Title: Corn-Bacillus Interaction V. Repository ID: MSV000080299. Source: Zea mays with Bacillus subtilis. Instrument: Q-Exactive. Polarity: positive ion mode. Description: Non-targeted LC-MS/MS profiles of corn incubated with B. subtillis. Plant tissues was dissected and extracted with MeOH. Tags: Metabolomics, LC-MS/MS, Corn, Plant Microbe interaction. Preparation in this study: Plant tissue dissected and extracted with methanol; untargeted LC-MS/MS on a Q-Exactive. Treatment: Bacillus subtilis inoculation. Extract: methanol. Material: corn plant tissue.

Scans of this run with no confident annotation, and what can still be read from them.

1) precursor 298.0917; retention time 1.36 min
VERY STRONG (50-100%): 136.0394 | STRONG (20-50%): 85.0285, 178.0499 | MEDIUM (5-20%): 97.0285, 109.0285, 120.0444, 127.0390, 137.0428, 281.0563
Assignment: Ion C13H16NO7+, likely [M+H]+ of C13H15NO7; structure open. Confidence 0.76.
Structure candidates for C13H15NO7 [M+H]+, most likely first: O=c1oc2ccccc2n1C1OC(CO)C(O)C(O)C1O, p=0.30 | O=C1OC2C(O)C(O)C(CO)OC2N1c1ccccc1O, p=0.25 | none of these, p=0.45
Peak formulas, by exact mass: 178.0499 = C9H8NO3+ (loss of C4H8O4) | 136.0394 = C7H6NO2+ (loss of C6H10O5) | 127.0390 = C6H7O3+ (loss of C7H9NO4) | 120.0444 = C7H6NO+ (loss of C6H10O6) | 109.0285 = C6H5O2+ (loss of C7H11NO5) | 97.0285 = C5H5O2+ | 85.0285 = C4H5O2+

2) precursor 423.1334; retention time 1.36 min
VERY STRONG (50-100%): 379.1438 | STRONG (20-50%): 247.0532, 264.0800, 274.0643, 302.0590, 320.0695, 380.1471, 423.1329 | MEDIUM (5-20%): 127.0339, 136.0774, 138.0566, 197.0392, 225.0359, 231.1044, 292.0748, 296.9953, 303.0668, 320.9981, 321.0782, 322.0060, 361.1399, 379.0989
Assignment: Precursor loses CO2 to 379.1438. Candidate ion formulas, none certain: C18H23N4O6S+ (84% of fragment height). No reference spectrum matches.

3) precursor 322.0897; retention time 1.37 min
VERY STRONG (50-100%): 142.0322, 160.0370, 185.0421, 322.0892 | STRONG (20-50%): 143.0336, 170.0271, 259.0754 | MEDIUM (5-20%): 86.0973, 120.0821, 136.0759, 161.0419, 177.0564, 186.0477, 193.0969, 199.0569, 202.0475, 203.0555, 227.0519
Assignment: Tentatively anthraniloyl-O-glucose, Nc1ccccc1C(=O)OC1OC(CO)C(O)C(O)C1O or a related isomer (C13H17NO7, [M+Na]+). Confidence 0.51.
Structure candidates for C13H17NO7 [M+Na]+, most likely first: anthraniloyl-O-glucose, Nc1ccccc1C(=O)OC1OC(CO)C(O)C(O)C1O, p=0.29 | O=C(Nc1ccccc1)OC1OC(CO)C(O)C(O)C1O, p=0.05 | none of these, p=0.66
Peak formulas, by exact mass: 322.0892 = precursor | 227.0519 = C8H12NaO6+ (loss of C5H5NO) | 203.0555 = C8H11O6+ (loss of C5H6NNaO) | 202.0475 = C9H9NNaO3+ (loss of C4H8O4) | 199.0569 = C7H12NaO5+ (loss of C6H5NO2) | 185.0421 = C6H10NaO5+ (loss of C7H7NO2) | 160.0370 = C7H7NNaO2+ (loss of C6H10O5) | 136.0759 = C8H10NO+ (loss of C5H7NaO6) | 86.0973 = C5H12N+

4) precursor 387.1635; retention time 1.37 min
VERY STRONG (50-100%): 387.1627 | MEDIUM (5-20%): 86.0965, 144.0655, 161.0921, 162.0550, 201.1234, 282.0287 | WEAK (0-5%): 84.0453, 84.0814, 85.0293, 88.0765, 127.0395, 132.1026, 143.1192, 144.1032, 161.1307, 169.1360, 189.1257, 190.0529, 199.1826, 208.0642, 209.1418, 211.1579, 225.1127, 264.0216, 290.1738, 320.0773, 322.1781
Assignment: Small ions: 144.0655 C6H10NO3+, 132.1026 C6H14NO2+, 127.0395 C6H7O3+, 88.0765 C4H10NO+, 86.0965 C5H12N+, 85.0293 C4H5O2+, 84.0814 C5H10N+, 84.0453 C4H6NO+. Commonly read as 86.0965 (leucine or isoleucine immonium), 84.0453 (glutamate or glutamine fragment), though other structures fit. Formula: undetermined. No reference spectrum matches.

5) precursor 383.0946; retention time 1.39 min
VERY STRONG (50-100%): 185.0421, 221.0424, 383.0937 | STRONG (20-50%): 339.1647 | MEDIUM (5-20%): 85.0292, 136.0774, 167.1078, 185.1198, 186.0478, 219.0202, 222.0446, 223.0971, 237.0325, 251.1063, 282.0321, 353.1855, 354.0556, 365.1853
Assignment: Ion C15H20NaO10+, likely [M+Na]+ of C15H20O10; structure open. Confidence 0.83.
Peak formulas, by exact mass: 383.0937 = precursor | 223.0971 = C12H15O4+ (loss of C3H5NaO6) | 221.0424 = C9H10NaO5+ (loss of C6H10O5) | 185.0421 = C6H10NaO5+ (loss of C9H10O5) | 167.1078 = C10H15O2+ | 85.0292 = C4H5O2+

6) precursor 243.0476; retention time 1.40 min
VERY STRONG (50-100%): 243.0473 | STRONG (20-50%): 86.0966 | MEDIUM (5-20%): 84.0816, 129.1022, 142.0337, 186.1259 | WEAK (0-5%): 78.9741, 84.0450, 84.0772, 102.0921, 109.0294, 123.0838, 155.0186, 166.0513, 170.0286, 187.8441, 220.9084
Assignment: Small ions: 84.0450 C4H6NO+. Formula: undetermined. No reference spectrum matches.

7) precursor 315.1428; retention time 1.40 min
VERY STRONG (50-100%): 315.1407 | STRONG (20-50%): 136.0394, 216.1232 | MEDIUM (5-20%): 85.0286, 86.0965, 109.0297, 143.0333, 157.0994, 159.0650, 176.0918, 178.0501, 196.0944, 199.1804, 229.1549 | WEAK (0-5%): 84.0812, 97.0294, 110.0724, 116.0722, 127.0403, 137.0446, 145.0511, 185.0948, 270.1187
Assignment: Small ions: 97.0294 C5H5O2+, 86.0965 C5H12N+, 85.0286 C4H5O2+. Commonly read as 86.0965 (leucine or isoleucine immonium), though other structures fit. Formula: undetermined. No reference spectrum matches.

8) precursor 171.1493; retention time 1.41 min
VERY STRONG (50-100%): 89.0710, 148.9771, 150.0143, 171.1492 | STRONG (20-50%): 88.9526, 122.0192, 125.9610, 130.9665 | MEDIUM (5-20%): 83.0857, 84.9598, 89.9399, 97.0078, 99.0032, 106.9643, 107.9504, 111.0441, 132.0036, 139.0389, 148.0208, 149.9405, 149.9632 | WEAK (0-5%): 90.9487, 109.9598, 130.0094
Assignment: Ion formula probably C9H19N2O+. This scan alone may not settle the call. Some main peaks are unassigned, so the spectrum may be mixed.

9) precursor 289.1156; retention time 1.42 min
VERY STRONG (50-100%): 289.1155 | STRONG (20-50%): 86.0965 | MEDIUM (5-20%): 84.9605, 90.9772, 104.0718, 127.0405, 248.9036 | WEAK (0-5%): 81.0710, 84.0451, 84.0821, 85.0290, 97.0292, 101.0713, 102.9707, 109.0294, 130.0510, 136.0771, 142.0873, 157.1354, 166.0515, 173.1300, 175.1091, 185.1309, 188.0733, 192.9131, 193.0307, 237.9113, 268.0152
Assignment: Small ions: 142.0873 C7H12NO2+, 109.0294 C6H5O2+, 104.0718 C4H10NO2+, 101.0713 C4H9N2O+, 97.0292 C5H5O2+, 86.0965 C5H12N+, 85.0290 C4H5O2+, 84.0451 C4H6NO+, 81.0710 C6H9+. Commonly read as 86.0965 (leucine or isoleucine immonium), though other structures fit. Formula: undetermined. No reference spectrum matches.

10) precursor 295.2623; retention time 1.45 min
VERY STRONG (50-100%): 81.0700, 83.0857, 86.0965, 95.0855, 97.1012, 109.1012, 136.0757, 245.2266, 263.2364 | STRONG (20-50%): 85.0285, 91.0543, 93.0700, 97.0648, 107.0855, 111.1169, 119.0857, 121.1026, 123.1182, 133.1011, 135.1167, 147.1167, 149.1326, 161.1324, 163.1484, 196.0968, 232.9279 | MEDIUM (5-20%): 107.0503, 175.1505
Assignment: Precursor loses CH4O to 263.2364. Small ions: 163.1484 C12H19+, 149.1326 C11H17+, 135.1167 C10H15+, 111.1169 C8H15+, 109.1012 C8H13+, 107.0855 C8H11+, 97.1012 C7H13+, 95.0855 C7H11+, 93.0700 C7H9+, 91.0543 C7H7+, 86.0965 C5H12N+, 85.0285 C4H5O2+, 83.0857 C6H11+, 81.0700 C6H9+. Commonly read as 91.0543 (benzyl or tropylium), 86.0965 (leucine or isoleucine immonium), though other structures fit. Formula: undetermined. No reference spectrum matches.

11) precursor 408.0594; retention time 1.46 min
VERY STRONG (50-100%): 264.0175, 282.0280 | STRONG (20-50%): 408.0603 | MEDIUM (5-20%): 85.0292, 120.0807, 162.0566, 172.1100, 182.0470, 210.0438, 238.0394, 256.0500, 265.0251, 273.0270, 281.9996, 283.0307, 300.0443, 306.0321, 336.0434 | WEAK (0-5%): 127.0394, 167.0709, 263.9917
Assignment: Small ions: 120.0807 C8H10N+, 85.0292 C4H5O2+. Formula: undetermined. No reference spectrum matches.

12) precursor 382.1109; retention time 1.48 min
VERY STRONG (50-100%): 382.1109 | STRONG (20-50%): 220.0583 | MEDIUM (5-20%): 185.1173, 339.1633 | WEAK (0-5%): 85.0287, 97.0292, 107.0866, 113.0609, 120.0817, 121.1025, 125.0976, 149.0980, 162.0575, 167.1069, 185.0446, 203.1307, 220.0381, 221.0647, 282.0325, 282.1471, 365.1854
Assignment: Precursor loses C6H10O5 to 220.0583. Small ions: 107.0866 C8H11+, 85.0287 C4H5O2+. Formula: undetermined. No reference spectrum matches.

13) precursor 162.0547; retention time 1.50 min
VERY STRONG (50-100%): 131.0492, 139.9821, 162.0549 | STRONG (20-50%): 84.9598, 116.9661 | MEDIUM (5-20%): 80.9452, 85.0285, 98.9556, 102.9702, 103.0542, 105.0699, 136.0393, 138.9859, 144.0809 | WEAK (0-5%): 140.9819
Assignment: Ion formula probably C9H8NO2+. May be an in-source fragment. Some main peaks are unassigned, so the spectrum may be mixed.

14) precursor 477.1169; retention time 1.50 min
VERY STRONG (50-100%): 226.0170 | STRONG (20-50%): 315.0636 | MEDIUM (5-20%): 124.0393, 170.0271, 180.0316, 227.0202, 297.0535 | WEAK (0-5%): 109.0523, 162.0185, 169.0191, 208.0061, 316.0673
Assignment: Ion C18H25N2O11S+, likely [M+H]+ of C18H24N2O11S; structure open. Confidence 0.74.
Peak formulas, by exact mass: 315.0636 = C12H15N2O6S+ (loss of C6H10O5) | 297.0535 = C12H13N2O5S+ (loss of C6H12O6) | 226.0170 = C9H8NO4S+ | 208.0061 = C9H6NO3S+ | 170.0271 = C7H8NO2S+ | 124.0393 = C6H6NO2+

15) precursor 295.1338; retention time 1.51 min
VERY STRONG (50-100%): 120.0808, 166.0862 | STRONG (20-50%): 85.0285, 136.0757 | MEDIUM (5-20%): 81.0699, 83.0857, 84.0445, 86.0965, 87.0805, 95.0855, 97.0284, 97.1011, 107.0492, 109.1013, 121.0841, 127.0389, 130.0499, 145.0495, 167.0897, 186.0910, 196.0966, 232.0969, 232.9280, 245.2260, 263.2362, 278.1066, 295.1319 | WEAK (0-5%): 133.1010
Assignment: Small ions: 130.0499 C5H8NO3+, 120.0808 C8H10N+, 109.1013 C8H13+, 97.1011 C7H13+, 95.0855 C7H11+, 86.0965 C5H12N+, 85.0285 C4H5O2+, 84.0445 C4H6NO+, 83.0857 C6H11+, 81.0699 C6H9+. Commonly read as 120.0808 (phenylalanine immonium), 84.0445 (glutamate or glutamine fragment), though other structures fit. Formula: undetermined. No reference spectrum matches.

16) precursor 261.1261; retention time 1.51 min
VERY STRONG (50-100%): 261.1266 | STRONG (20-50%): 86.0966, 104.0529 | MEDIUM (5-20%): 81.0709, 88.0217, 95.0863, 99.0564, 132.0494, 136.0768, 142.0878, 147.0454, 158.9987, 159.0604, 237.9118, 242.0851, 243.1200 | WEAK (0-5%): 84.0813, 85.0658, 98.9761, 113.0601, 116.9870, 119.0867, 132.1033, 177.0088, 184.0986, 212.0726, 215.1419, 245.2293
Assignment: Ion formula probably C11H21N2O3S+. Class: Carboxylic acids and derivatives. Confidence 0.68.
Peak formulas, by exact mass: 261.1266 = precursor | 212.0726 = C10H14NO2S+ (loss of CH7NO) | 158.9987 = C5H5NO3S+• | 136.0768 = C8H10NO+ (loss of C3H11NO2S) | 119.0867 = C9H11+ (loss of C2H10N2O3S) | 113.0601 = C6H9O2+ (loss of C5H12N2OS) | 104.0529 = C4H10NS+ (loss of C7H11NO3) | 99.0564 = C4H7N2O+ (loss of C7H14O2S) | 95.0863 = C7H11+ (loss of C4H10N2O3S) | 88.0217 = C3H6NS+ (loss of C8H15NO3) | 86.0966 = C5H12N+ (loss of C6H9NO3S) | 85.0658 = C5H9O+ (loss of C6H12N2O2S) | 84.0813 = C5H10N+ (loss of C6H11NO3S) | 81.0709 = C6H9+ (loss of C5H12N2O3S)

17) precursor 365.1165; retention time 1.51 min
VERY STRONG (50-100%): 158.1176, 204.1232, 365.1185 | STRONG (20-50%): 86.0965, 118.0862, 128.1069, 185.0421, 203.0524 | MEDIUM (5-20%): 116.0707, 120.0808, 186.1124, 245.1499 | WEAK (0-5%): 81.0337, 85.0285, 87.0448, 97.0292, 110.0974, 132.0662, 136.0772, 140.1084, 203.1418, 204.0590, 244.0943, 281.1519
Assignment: Small ions: 120.0808 C8H10N+, 118.0862 C5H12NO2+, 116.0707 C5H10NO2+, 87.0448 C4H7O2+, 86.0965 C5H12N+, 85.0285 C4H5O2+. Commonly read as 86.0965 (leucine or isoleucine immonium), though other structures fit. Candidate ion formulas, none certain: C17H21N2O5S+ (92% of fragment height). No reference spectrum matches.

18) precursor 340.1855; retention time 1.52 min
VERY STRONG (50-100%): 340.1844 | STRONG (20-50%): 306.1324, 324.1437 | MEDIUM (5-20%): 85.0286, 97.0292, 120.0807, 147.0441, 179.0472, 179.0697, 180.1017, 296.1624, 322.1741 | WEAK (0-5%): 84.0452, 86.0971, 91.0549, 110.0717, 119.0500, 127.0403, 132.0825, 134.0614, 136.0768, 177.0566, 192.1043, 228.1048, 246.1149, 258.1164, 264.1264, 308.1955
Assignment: Ion formula probably C14H27N3NaO5+. Another ion of the same compound would help confirm this. Confidence 0.58.
Peak formulas, by exact mass: 340.1844 = precursor | 322.1741 = C14H25N3NaO4+ (loss of H2O) | 180.1017 = C10H14NO2+ (loss of C4H13N2NaO3) | 179.0697 = C10H11O3+ (loss of C4H16N3NaO2) | 147.0441 = C9H7O2+ (loss of C5H20N3NaO3) | 136.0768 = C8H10NO+ | 120.0807 = C8H10N+ | 119.0500 = C8H7O+ | 110.0717 = C5H8N3+ | 97.0292 = C5H5O2+ | 91.0549 = C7H7+ | 86.0971 = C5H12N+ | 85.0286 = C4H5O2+ | 84.0452 = C4H6NO+

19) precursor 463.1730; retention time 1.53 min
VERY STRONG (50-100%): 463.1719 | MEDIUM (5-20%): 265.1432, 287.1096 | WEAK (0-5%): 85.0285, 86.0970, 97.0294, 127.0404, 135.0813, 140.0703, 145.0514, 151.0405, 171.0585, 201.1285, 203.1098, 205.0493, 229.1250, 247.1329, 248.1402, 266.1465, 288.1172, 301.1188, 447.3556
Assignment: Precursor loses C6H10O5 to 301.1188. Small ions: 97.0294 C5H5O2+, 86.0970 C5H12N+, 85.0285 C4H5O2+. Formula: undetermined. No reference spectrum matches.
